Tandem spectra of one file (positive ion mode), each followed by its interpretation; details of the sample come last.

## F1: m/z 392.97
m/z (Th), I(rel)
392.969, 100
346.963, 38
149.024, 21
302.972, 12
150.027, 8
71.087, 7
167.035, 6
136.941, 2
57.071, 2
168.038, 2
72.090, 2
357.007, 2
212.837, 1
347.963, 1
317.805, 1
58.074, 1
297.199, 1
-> Likely inorganic or metal-containing ion. This scan alone may not settle the call. Estimated probability 0.78. RT 911 s.

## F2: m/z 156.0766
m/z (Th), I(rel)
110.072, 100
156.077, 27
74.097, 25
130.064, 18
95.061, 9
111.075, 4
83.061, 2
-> Fragments with one fitting formula: 95.061 C5H7N2+. Formula: undetermined. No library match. RT 911 s.

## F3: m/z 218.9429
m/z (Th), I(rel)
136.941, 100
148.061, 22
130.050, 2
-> Likely inorganic or metal-containing ion. Estimated probability 0.65. RT 914 s.

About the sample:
Acquired on: Q Exactive
Preparation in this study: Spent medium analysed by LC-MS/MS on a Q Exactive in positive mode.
Study design: Heterotrophic bacterial isolates from Avena (oat) rhizosphere were grown in plant exudate medium to study which exudate compounds they take up. Spent medium of each isolate is compared with a control spent medium without bacteria.
This injection: method: Q Exactive, positive mode, LC-MS/MS; run type: medium control; material: spent medium; treatment: no bacteria (control)
Data set: Avena isolates exudates uptake
Tags: Avena, isolates, exudates, uptake
